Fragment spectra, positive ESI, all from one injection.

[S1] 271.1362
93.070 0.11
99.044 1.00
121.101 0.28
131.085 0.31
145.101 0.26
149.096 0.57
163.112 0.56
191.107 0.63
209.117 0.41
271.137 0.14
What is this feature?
Tentative formulas, best first: C14H23O3S+ (score 0.78, explains 97%). Under C14H23O3S+: peaks explained: 209.117 C12H17O3+, 191.107 C12H15O2+, 163.112 C11H15O+, 131.085 C10H11+, 99.044 C5H7O2+, 93.070 C7H9+. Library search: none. Retention 1.8 min.

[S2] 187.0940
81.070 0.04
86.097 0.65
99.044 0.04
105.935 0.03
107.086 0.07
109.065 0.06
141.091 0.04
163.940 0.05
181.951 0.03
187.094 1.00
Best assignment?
No confident formula. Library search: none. Retention 1.9 min.

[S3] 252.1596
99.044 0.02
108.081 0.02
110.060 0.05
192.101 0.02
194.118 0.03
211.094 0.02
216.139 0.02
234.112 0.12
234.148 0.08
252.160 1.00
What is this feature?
Best ion formula, uncertain: C14H22NO3+. (p = 0.87). Retention 1.9 min.
Peak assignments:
99.044 = C5H7O2+
108.081 = C7H10N+
110.060 = C6H8NO+
192.101 = C11H14NO2+ (loss of C3H8O)
194.118 = C11H16NO2+ (loss of C3H6O)
216.139 = C14H18NO+ (loss of 2 H2O)
234.148 = C14H20NO2+ (loss of H2O)
252.160 = precursor
Chance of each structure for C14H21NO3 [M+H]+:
CC(C)NC1CCc2c(ccc(O)c2CO)C1O, p=0.19
8-(4-hydroxyanilino)octanoic acid, O=C(O)CCCCCCCNc1ccc(O)cc1, p=0.07
CC(C)C(=O)C1C2C(=O)NC(C)C23CCC1(C)O3, p=0.03
none of these, p=0.71

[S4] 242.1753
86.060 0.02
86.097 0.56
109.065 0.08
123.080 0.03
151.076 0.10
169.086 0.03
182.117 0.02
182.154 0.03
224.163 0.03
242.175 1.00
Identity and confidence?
Likely formula C13H23NO3 ([M+H]+, ion C13H24NO3+). (p = 0.72). Retention 2.0 min.
Peak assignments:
86.097 = C5H12N+
109.065 = C7H9O+
169.086 = C9H13O3+ (loss of C4H11N)
182.117 = C10H16NO2+ (loss of C3H8O)
182.154 = C11H20NO+ (loss of C2H4O2)
242.175 = precursor

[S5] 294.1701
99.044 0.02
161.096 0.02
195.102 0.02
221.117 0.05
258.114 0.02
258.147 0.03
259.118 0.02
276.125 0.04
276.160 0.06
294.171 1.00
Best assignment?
Best ion formula, uncertain: C16H24NO4+. (p = 0.89). Retention 2.0 min.
Peak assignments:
99.044 = C5H7O2+
161.096 = C11H13O+
195.102 = C11H15O3+ (loss of C5H9NO)
221.117 = C13H17O3+ (loss of C3H7NO)
276.160 = C16H22NO3+ (loss of H2O)
294.171 = precursor

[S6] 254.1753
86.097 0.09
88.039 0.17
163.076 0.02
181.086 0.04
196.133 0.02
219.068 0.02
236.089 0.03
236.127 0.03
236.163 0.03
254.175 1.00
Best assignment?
Likely formula C14H23NO3 ([M+H]+, ion C14H24NO3+). (p = 0.74). Retention 2.0 min.
Peak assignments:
86.097 = C5H12N+
88.039 = C3H6NO2+
181.086 = C10H13O3+ (loss of C4H11N)
196.133 = C11H18NO2+ (loss of C3H6O)
254.175 = precursor

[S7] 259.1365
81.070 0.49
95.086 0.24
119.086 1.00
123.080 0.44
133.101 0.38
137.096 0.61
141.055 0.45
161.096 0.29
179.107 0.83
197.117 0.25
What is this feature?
Best ion formula, uncertain: C13H23O3S+. (p = 0.53). Retention 2.1 min.
Peak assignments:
81.070 = C6H9+
95.086 = C7H11+
119.086 = C9H11+
137.096 = C9H13O+
141.055 = C7H9O3+
161.096 = C11H13O+ (loss of C2H10O2S)
179.107 = C11H15O2+ (loss of C2H8OS)
197.117 = C11H17O3+ (loss of C2H6S)

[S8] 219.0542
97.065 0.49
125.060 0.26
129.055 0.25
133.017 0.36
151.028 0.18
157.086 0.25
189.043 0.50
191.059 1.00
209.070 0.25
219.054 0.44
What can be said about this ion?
Precursor loses CO to 191.059, CH2O to 189.043. Small ions: 157.086 C8H13O3+, 129.055 C6H9O3+, 125.060 C7H9O2+, 97.065 C6H9O+. No confident formula. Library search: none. Retention 2.1 min.

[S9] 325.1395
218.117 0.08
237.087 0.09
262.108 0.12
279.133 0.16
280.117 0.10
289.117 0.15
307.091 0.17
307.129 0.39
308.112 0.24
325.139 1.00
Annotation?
Likely formula C15H20N2O6 ([M+H]+, ion C15H21N2O6+). (p = 0.73). Retention 2.1 min.
Peak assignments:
218.117 = C13H16NO2+
237.087 = C11H13N2O4+ (loss of C4H8O2)
262.108 = C14H16NO4+ (loss of CH5NO2)
279.133 = C14H19N2O4+ (loss of CH2O2)
280.117 = C14H18NO5+ (loss of CH3NO)
307.129 = C15H19N2O5+ (loss of H2O)
325.139 = precursor

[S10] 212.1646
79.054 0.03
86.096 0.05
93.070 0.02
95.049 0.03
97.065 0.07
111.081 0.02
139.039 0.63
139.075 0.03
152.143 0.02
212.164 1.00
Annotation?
Best ion formula, uncertain: C12H22NO2+. Another ion of the same compound would help confirm this. Retention 2.1 min.

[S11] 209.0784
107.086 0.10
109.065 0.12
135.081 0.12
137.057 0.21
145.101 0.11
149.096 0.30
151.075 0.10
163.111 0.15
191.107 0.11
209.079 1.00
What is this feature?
Best ion formula, uncertain: C9H14NaO4+. (p = 0.59). Retention 2.1 min.
Peak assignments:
107.086 = C8H11+
109.065 = C7H9O+
137.057 = C6H10NaO2+ (loss of C3H4O2)
151.075 = C9H11O2+ (loss of H3NaO2)
209.079 = precursor

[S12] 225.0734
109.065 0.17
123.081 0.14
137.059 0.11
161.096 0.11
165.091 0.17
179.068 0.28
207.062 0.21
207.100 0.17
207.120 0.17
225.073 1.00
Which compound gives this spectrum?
Likely formula C9H14O5 ([M+Na]+, ion C9H14NaO5+). (p = 0.80). Retention 2.1 min.
Peak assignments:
109.065 = C7H9O+
137.059 = C8H9O2+ (loss of CH5NaO3)
179.068 = C8H12NaO3+ (loss of CH2O2)
207.062 = C9H12NaO4+ (loss of H2O)
225.073 = precursor

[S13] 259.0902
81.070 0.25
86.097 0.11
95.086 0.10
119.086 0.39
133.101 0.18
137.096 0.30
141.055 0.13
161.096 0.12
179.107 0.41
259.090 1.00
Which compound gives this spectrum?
Small ions: 119.086 C9H11+, 95.086 C7H11+, 81.070 C6H9+. No confident formula. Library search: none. Retention 2.2 min.

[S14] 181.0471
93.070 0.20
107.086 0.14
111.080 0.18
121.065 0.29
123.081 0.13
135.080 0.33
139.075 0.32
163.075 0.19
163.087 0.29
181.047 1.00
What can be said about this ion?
Composition C7H10NaO4+; not identified further. Another ion of the same compound would help confirm this. Retention 2.2 min.

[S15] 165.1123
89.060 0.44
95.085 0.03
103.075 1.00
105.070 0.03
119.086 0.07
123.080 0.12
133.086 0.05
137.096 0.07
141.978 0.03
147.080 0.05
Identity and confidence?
[M+H]+ of C7H16O4, probably Triethylene glycol monomethyl ether, COCCOCCOCCO. (p = 0.73). Retention 2.2 min.
Peak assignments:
89.060 = C4H9O2+ (loss of C3H8O2)
103.075 = C5H11O2+ (piece *CCOCCOC)
Chance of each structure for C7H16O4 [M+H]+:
Triethylene glycol monomethyl ether, COCCOCCOCCO, p=0.73
none of these, p=0.27

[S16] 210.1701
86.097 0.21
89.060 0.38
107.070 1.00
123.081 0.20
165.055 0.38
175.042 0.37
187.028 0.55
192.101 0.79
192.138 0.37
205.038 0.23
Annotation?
Small ions: 107.070 C4H11O3+. No confident formula. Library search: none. Retention 2.2 min.

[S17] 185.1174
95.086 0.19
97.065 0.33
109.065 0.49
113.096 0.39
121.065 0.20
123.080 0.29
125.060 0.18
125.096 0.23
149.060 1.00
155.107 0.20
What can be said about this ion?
Likely formula C10H16O3 ([M+H]+, ion C10H17O3+). (p = 0.78). Retention 2.2 min.
Peak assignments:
95.086 = C7H11+ (loss of C3H6O3)
97.065 = C6H9O+ (loss of C4H8O2)
109.065 = C7H9O+ (loss of C3H8O2)
113.096 = C7H13O+ (loss of C3H4O2)
125.060 = C7H9O2+ (loss of C3H8O)
155.107 = C9H15O2+ (loss of CH2O)

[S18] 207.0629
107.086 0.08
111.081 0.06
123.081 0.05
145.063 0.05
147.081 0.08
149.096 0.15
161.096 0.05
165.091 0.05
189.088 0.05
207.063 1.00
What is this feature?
Composition C9H12NaO4+; not identified further. Another ion of the same compound would help confirm this. Retention 2.3 min.

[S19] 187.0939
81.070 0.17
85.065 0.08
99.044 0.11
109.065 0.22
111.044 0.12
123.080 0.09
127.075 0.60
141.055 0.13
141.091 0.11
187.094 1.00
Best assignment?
Likely formula C7H16O4 ([M+Na]+, ion C7H16NaO4+). Another ion of the same compound would help confirm this. (p = 0.70). Retention 2.3 min.
Peak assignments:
81.070 = C6H9+
85.065 = C5H9O+
99.044 = C5H7O2+ (loss of C2H9NaO2)
109.065 = C7H9O+ (loss of H7NaO3)
127.075 = C7H11O2+ (loss of H5NaO2)
187.094 = precursor

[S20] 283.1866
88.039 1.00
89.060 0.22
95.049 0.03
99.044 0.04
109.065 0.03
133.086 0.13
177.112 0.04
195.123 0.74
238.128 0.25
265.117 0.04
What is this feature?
Precursor loses C2H7N to 238.128. Small ions: 89.060 C4H9O2+. Often a marker: 89.060 (polyethylene glycol unit); isomers are possible. Tentative formulas, best first: C11H27N2O6+ (score 0.37, explains 89%). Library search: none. Retention 2.3 min.

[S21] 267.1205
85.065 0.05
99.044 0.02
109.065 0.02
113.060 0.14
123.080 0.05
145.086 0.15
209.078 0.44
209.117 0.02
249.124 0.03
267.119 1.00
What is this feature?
Best ion formula, uncertain: C12H20NaO5+. (p = 0.79). Retention 2.3 min.
Peak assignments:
85.065 = C5H9O+
99.044 = C5H7O2+
113.060 = C6H9O2+
209.078 = C9H14NaO4+ (loss of C3H6O)
209.117 = C12H17O3+ (loss of H3NaO2)
267.119 = precursor

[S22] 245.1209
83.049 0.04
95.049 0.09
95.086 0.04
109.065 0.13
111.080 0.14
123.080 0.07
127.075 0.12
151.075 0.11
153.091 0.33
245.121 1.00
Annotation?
Tentative formulas, best first: C12H21O3S+ (score 0.88, explains 100%). Under C12H21O3S+: peaks explained: 153.091 C9H13O2+, 151.075 C9H11O2+, 127.075 C7H11O2+, 111.080 C7H11O+, 109.065 C7H9O+, 95.086 C7H11+, 95.049 C6H7O+, 83.049 C5H7O+. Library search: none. Retention 2.3 min.

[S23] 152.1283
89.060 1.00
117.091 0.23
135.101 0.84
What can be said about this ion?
[M+NH4]+ of C6H14O3, probably 2-(2-Ethoxyethoxy)ethanol, CCOCCOCCO. (p = 0.77). Retention 2.4 min.
Peak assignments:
89.060 = C4H9O2+ (loss of C2H9NO)
117.091 = C6H13O2+ (loss of H2O + NH3)
135.101 = C6H15O3+ (loss of NH3)
Chance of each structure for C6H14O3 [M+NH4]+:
2-(2-Ethoxyethoxy)ethanol, CCOCCOCCO, p=0.77
none of these, p=0.23

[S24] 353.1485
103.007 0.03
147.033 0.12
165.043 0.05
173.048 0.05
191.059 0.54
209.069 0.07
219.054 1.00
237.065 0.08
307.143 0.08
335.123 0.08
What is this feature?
Probably not a sample metabolite as such: calcium adduct ion, CaC13H29O8+. (p = 0.56). Retention 2.4 min.

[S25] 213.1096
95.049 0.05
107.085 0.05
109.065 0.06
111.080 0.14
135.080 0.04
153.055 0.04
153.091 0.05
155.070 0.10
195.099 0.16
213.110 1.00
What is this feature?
Precursor loses H2O to 195.099. Small ions: 155.070 C8H11O3+, 153.055 C8H9O3+. Tentative formulas, best first: C9H18NaO4+ (score 0.14, explains 74%). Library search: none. Retention 2.4 min.

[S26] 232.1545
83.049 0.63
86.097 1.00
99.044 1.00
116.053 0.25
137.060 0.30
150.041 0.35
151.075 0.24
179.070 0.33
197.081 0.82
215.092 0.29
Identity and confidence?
Best ion formula, uncertain: C11H22NO4+. (p = 0.87). Retention 2.4 min.
Peak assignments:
83.049 = C5H7O+
86.097 = C5H12N+
99.044 = C5H7O2+
137.060 = C8H9O2+ (loss of C3H13NO2)
151.075 = C9H11O2+ (loss of C2H11NO2)

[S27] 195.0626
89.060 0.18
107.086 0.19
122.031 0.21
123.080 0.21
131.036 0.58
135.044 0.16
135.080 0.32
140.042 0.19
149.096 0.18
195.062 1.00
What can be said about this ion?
Best ion formula, uncertain: C8H12NaO4+. The call may need more than this one scan. Retention 2.5 min.

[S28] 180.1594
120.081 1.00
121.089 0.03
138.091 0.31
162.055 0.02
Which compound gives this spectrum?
No confident formula. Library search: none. Retention 2.5 min.

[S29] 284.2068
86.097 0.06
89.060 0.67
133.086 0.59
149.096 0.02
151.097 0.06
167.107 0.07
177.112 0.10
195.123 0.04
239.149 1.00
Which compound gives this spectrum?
Tentatively 3,6,9,12,15-Pentaoxaheptadecan-1-ol, CCOCCOCCOCCOCCOCCO (C12H26O6, [M+NH4]+). Likely class: Organooxygen compounds. (p = 0.54). Retention 2.5 min.
Peak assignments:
89.060 = C4H9O2+
151.097 = C6H15O4+
167.107 = C10H15O2+
195.123 = C8H19O5+ (loss of C4H11NO)
239.149 = C10H23O6+ (loss of C2H7N)
Chance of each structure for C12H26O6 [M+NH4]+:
3,6,9,12,15-Pentaoxaheptadecan-1-ol, CCOCCOCCOCCOCCOCCO, p=0.54
none of these, p=0.46

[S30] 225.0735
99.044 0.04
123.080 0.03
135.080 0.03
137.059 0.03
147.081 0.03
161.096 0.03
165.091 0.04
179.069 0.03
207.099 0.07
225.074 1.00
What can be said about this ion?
Likely formula C9H14O5 ([M+Na]+, ion C9H14NaO5+). (p = 0.81). Retention 2.5 min.
Peak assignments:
99.044 = C5H7O2+
137.059 = C8H9O2+ (loss of CH5NaO3)
225.074 = precursor

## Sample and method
Source given for the study: environmental samples
Mass spectrometer: Q Exactive
Preparation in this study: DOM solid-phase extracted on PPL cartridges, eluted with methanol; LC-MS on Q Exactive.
Setting: water depth 900 m
Material: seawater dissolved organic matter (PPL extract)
Extract: PPL solid-phase extraction, methanol
Study: DOM - Patagonia Fjord
